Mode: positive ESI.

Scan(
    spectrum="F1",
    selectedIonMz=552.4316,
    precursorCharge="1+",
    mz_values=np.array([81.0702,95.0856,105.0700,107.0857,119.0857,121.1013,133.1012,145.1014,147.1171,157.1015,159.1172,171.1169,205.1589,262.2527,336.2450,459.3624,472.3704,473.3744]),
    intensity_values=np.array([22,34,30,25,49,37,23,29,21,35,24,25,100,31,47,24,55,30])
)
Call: Small ions: 171.1169 C13H15+, 159.1172 C12H15+, 157.1015 C12H13+, 147.1171 C11H15+, 145.1014 C11H13+, 133.1012 C10H13+, 119.0857 C9H11+, 107.0857 C8H11+, 105.0700 C8H9+, 95.0856 C7H11+, 81.0702 C6H9+. No formula scored well. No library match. Retention 408 s.

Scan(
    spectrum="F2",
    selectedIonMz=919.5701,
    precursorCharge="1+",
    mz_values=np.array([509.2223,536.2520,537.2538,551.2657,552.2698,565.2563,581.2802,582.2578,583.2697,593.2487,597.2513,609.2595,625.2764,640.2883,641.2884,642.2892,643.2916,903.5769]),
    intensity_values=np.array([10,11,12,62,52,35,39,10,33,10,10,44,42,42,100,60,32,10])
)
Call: No formula scored well. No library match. Retention 410 s.

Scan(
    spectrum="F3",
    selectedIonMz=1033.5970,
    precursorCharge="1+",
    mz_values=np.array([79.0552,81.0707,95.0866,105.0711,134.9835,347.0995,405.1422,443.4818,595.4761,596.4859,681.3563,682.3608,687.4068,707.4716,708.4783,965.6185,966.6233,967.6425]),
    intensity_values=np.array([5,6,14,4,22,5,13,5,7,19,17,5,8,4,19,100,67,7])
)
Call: Small ions: 95.0866 C7H11+, 81.0707 C6H9+. No formula scored well. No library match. Retention 417 s.

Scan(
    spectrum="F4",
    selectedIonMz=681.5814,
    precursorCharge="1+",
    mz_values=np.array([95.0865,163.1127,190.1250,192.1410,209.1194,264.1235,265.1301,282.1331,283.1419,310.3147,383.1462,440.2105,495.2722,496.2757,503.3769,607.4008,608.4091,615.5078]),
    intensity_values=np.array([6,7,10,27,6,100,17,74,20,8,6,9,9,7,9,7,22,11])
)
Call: Small ions: 163.1127 C11H15O+, 95.0865 C7H11+. No formula scored well. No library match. Retention 410 s.

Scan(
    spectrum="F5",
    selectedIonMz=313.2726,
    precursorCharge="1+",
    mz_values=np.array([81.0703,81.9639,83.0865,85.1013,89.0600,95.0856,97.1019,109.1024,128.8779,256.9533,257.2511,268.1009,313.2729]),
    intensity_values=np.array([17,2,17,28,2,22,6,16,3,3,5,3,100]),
    label=["C6H9+","","C6H11+","C6H13+","","C7H11+","C7H13+","","","","","","C19H37O3+ (precursor)"]
)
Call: Tentatively the lipid MG 16:0 (C19H38O4, [M+H-H2O]+). Confidence 0.52. Retention 408 s.

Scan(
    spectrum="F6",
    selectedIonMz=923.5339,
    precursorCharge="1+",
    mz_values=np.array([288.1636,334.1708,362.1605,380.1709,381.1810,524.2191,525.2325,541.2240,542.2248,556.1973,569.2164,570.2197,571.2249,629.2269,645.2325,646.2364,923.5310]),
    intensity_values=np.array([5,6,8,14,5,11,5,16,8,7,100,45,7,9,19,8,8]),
    label=["","","C19H24NO6+","C19H26NO7+","","","","","C29H33N3NaO6+","","","","","","","","C55H72N4NaO7+ (precursor)"]
)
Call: Ion formula probably C55H72N4NaO7+. Another ion of the same compound would help confirm this. Confidence 0.70. Retention 417 s.

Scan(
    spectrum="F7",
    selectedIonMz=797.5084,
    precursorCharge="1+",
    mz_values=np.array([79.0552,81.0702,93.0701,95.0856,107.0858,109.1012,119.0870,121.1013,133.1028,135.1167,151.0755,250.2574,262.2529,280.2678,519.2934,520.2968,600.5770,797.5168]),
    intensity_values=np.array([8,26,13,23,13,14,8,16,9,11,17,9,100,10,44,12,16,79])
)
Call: Small ions: 135.1167 C10H15+, 109.1012 C8H13+, 107.0858 C8H11+, 95.0856 C7H11+, 93.0701 C7H9+, 81.0702 C6H9+, 79.0552 C6H7+. No formula scored well. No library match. Retention 418 s.

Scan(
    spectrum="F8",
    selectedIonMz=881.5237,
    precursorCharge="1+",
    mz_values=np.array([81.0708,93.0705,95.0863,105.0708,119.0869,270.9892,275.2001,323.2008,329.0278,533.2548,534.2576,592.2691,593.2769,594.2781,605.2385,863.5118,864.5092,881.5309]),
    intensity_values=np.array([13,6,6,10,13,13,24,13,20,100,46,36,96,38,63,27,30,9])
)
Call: Precursor loses H2O to 863.5118. Small ions: 105.0708 C8H9+, 95.0863 C7H11+, 93.0705 C7H9+, 81.0708 C6H9+. No formula scored well. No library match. Retention 412 s.

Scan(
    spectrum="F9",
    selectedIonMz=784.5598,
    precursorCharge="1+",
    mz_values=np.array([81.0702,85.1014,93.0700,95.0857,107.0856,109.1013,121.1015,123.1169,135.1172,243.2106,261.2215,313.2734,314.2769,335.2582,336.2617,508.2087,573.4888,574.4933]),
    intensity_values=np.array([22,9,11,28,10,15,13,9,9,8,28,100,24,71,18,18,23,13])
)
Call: Small ions: 135.1172 C10H15+, 123.1169 C9H15+, 109.1013 C8H13+, 107.0856 C8H11+, 95.0857 C7H11+, 93.0700 C7H9+, 85.1014 C6H13+, 81.0702 C6H9+. No formula scored well. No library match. Retention 398 s.

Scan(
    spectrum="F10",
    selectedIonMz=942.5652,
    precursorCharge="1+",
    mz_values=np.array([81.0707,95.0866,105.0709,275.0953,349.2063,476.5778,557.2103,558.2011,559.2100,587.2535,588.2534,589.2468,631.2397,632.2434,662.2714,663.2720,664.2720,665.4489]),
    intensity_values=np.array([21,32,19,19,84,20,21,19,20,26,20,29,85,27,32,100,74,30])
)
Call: Small ions: 105.0709 C8H9+, 95.0866 C7H11+, 81.0707 C6H9+. No formula scored well. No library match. Retention 419 s.

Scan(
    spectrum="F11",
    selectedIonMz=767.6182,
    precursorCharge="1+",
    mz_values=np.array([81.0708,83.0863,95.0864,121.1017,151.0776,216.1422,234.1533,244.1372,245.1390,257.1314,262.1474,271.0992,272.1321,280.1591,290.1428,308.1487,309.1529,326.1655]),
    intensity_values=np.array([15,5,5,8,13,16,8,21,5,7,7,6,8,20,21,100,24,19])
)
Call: Small ions: 95.0864 C7H11+, 81.0708 C6H9+. No formula scored well. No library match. Retention 401 s.

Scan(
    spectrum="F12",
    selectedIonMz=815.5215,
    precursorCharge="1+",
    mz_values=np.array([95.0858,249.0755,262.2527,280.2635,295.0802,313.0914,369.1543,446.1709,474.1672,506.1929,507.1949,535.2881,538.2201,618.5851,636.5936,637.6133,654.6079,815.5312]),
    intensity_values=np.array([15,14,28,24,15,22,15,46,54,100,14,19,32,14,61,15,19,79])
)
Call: Small ions: 95.0858 C7H11+. No formula scored well. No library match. Retention 396 s.

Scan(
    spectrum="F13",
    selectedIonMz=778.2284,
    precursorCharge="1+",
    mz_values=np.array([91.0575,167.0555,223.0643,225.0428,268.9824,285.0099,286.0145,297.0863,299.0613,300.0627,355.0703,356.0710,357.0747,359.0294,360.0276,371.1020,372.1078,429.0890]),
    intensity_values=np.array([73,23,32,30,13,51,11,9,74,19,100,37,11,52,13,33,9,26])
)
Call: Reads as siloxane background ion. Confidence 0.95. Retention 412 s.

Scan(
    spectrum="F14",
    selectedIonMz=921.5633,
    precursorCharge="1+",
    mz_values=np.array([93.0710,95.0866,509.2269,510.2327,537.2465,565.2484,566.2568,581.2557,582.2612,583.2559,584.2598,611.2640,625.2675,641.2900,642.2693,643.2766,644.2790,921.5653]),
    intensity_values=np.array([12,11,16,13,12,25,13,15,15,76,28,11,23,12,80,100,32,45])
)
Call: Small ions: 95.0866 C7H11+. No formula scored well. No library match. Retention 406 s.

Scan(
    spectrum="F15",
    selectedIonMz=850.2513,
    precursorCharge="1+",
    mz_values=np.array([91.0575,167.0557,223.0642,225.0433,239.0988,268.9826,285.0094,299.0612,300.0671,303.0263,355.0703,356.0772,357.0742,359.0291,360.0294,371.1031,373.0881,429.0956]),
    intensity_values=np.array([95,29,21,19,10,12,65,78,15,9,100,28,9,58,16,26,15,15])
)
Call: Reads as siloxane background ion. Confidence 0.95. Retention 405 s.

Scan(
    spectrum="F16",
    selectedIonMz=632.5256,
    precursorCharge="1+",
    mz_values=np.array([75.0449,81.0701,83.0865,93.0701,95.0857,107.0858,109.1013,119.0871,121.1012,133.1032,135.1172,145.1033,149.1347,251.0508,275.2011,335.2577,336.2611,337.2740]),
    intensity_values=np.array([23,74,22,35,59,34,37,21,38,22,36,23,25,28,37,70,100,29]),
    label=["C3H7O2+","C6H9+","C6H11+","C7H9+","C7H11+","C8H11+","C8H13+","","","","C10H15+","","","","C18H27O2+","C21H35O3+","","C21H37O3+"]
)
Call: Ion formula C39H70NO5+; adduct and structure open. Likely class: Glycerolipids. Confidence 1.00. Retention 402 s.

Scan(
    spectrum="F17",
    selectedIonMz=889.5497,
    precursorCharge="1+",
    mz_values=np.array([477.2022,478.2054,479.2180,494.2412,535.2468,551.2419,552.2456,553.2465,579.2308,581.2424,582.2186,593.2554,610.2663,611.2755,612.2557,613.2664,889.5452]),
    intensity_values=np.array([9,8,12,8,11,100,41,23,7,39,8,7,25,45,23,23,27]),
    label=["C27H29N2O6+","","C27H31N2O6+","","","C35H35O6+","","","","C33H33N4O6+","","C37H37O7+","C36H38N2O7+•","C36H39N2O7+","C34H36N4O7+•","C34H37N4O7+","C54H73N4O7+ (precursor)"]
)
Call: Likely formula C54H72N4O7 ([M+H]+, ion C54H73N4O7+). A better scan would help confirm this. Confidence 0.76. Retention 406 s.

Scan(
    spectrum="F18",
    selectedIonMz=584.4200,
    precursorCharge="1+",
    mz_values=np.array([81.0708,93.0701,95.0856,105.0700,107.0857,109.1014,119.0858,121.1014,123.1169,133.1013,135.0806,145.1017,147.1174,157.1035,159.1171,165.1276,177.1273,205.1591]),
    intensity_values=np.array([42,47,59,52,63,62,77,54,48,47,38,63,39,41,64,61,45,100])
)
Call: Small ions: 159.1171 C12H15+, 147.1174 C11H15+, 145.1017 C11H13+, 133.1013 C10H13+, 123.1169 C9H15+, 119.0858 C9H11+, 109.1014 C8H13+, 107.0857 C8H11+, 105.0700 C8H9+, 95.0856 C7H11+, 93.0701 C7H9+, 81.0708 C6H9+. Candidate ion formulas, none certain: C29H62NO8S+ 0.16. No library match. Retention 411 s.

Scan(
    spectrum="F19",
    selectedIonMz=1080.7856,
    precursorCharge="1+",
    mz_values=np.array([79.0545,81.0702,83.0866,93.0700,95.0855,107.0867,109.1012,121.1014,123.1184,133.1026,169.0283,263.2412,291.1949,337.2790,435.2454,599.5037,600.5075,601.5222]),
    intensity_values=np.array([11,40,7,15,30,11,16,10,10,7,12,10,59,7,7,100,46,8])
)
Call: Small ions: 109.1012 C8H13+, 95.0855 C7H11+, 93.0700 C7H9+, 83.0866 C6H11+, 81.0702 C6H9+, 79.0545 C6H7+. No formula scored well. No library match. Retention 418 s.

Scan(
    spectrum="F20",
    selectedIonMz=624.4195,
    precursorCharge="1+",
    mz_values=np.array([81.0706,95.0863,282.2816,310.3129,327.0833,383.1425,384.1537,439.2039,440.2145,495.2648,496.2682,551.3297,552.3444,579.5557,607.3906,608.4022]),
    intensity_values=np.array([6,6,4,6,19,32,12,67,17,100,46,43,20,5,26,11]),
    label=["C6H9+","C7H11+","","","","C22H24O4P+","","C26H32O4P+","","C30H40O4P+","","C34H48O4P+ (loss of C4H11N)","","","C38H56O4P+ (loss of NH3)","C38H57O4P+•"]
)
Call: Ion formula probably C38H59NO4P+. Confidence 0.64. Retention 414 s.
Structure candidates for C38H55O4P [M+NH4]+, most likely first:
  CC(C)(C)c1ccc(OP(=O)(Oc2ccc(C(C)(C)C)cc2C(C)(C)C)Oc2ccc(C(C)(C)C)cc2C(C)(C)C)cc1 (in silico) (17%)
  none of these (83%)

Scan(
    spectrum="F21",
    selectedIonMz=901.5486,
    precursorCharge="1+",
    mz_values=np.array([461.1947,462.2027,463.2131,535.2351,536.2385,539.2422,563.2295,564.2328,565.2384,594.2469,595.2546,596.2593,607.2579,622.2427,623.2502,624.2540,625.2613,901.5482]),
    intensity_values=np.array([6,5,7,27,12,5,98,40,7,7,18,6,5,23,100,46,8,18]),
    label=["C28H29O6+","C26H28N3O5+","","C32H31N4O4+","","","C33H31N4O5+","","","C36H36NO7+","C34H35N4O6+","","C35H35N4O6+","C35H34N4O7+•","C35H35N4O7+","","","C55H73N4O7+ (precursor)"]
)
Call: Ion formula probably C55H73N4O7+. Confidence 0.51. Retention 419 s.
Structure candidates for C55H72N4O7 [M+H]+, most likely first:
  C=CC1=C(C)C2=NC1=CC1=NC(=C(CC)C1=CO)C=c1[nH]c3c(c1C)C(=O)C(O)(C(=O)OC)C=3C1=NC(=C2)C(C)C1CCC(=O)OCC=C(C)CCCC(C)CCCC(C)CCCC(C)C (27%)
  none of these (73%)

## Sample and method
Organism or sample type: Zea mays
Acquired on: Q-Exactive
Preparation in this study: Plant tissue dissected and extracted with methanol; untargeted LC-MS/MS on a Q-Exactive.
Run details: treatment: untreated control; extract: methanol; material: corn plant tissue
Data set: Corn-Bacillus Interaction V
MassIVE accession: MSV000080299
